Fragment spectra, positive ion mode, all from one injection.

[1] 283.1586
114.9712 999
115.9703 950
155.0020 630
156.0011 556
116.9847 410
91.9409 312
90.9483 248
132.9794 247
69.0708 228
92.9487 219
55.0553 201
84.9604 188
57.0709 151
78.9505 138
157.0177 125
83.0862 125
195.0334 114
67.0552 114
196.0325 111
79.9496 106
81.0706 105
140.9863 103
Low-mass fragments fit 83.0862 C6H11+, 81.0706 C6H9+, 69.0708 C5H9+. No confident formula. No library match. Elutes at 350 s.

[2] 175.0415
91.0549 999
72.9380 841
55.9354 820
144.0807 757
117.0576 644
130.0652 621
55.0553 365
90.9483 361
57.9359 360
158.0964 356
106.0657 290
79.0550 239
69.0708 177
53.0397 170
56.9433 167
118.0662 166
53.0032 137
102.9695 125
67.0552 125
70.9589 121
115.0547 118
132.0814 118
Low-mass fragments fit 79.0550 C6H7+, 69.0708 C5H9+, 67.0552 C5H7+. No confident formula. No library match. Elutes at 347 s.

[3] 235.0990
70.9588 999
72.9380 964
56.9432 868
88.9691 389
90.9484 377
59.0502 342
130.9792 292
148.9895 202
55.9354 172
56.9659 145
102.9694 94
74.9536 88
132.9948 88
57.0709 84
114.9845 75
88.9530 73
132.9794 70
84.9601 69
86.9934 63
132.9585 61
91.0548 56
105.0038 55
Likely iron adduct ion: FeC9H23O3+. Elutes at 339 s.

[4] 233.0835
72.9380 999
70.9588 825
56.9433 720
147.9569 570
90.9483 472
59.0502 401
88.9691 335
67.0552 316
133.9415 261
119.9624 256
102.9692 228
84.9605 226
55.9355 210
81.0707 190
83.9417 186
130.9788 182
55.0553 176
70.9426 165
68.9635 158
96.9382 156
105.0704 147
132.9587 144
Likely iron adduct ion: FeC9H21O3+. Elutes at 352 s.

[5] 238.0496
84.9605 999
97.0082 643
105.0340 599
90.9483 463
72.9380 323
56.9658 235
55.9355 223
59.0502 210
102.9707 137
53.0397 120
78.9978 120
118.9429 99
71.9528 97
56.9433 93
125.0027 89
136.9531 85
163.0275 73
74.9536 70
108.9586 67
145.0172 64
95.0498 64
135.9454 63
Likely inorganic or metal-containing ion. Elutes at 341 s.

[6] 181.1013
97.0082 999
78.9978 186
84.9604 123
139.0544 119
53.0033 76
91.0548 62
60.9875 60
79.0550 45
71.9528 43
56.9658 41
Likely calcium adduct ion: CaC8H17N2+. Elutes at 340 s.

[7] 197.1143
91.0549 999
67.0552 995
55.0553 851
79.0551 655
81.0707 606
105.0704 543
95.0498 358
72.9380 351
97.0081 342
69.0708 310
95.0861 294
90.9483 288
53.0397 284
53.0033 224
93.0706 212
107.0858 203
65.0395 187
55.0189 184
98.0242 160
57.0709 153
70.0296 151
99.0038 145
Low-mass fragments fit 69.0708 C5H9+. No confident formula. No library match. Elutes at 344 s.

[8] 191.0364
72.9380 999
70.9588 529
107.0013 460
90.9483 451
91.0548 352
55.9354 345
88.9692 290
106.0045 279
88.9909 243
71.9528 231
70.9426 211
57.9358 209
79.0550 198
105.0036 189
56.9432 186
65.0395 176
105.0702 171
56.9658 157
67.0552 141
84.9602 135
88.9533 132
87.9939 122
Likely iron adduct ion: FeC6H15O3+. Elutes at 328 s.

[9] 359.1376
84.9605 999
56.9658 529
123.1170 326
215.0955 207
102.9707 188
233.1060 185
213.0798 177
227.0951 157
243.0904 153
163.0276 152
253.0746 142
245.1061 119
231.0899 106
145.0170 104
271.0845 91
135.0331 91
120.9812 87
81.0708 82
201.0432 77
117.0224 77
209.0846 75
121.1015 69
Low-mass fragments fit 123.1170 C9H15+, 121.1015 C9H13+, 81.0708 C6H9+. No confident formula. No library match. Elutes at 354 s.

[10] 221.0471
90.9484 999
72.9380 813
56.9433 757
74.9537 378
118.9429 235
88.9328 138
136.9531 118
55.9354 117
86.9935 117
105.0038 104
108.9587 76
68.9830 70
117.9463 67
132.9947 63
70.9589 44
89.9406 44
Likely inorganic or metal-containing ion. Elutes at 352 s.

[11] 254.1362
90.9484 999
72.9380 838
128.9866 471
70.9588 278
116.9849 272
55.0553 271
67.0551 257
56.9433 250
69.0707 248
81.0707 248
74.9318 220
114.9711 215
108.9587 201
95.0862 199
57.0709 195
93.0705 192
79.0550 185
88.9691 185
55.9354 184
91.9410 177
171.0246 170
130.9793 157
Low-mass fragments fit 95.0862 C7H11+, 81.0707 C6H9+, 69.0707 C5H9+, 67.0551 C5H7+. No confident formula. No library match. Elutes at 331 s.

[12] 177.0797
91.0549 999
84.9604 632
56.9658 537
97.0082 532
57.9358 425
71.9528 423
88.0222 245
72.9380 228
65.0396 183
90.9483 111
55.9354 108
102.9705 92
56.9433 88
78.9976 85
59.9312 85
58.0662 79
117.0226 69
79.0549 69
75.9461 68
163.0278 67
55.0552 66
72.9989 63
No confident formula. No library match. Elutes at 346 s.

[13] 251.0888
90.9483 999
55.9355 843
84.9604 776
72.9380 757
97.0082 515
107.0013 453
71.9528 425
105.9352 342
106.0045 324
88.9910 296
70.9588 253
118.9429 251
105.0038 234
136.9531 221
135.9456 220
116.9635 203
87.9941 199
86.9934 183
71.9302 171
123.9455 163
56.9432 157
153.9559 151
Ion formula probably C11H16NaO5+. This ion alone may not settle the call. Much of the strong signal is not assigned to this ion. Elutes at 329 s.

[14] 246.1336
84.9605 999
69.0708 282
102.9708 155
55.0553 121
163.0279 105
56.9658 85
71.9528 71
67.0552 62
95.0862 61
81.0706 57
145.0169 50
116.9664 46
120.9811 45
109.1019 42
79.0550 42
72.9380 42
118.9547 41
Ion formula probably C11H20NO5+. Much of the strong signal is not assigned to this ion. Elutes at 324 s.

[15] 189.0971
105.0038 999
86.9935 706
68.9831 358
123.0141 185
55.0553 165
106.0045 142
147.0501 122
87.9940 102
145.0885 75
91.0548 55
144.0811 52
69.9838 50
Precursor loses C3H6 to 147.0501. No confident formula. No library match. Elutes at 326 s.

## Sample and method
Species: Desmonostoc muscorum
Instrument: Q Exactive Focus
Preparation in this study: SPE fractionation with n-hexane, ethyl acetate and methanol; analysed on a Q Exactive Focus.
Study design: Solid-phase extraction fractions of increasing polarity (n-hexane, ethyl acetate, methanol) from the cyanobacterium Desmonostoc muscorum LEGE 12446 were analysed by LC-MS/MS for natural products.
Sample metadata: method: Q Exactive Focus; strain: LEGE 12446; material: cyanobacterial biomass extract
Title: Desmonostoc muscorum LEGE 12446
Repository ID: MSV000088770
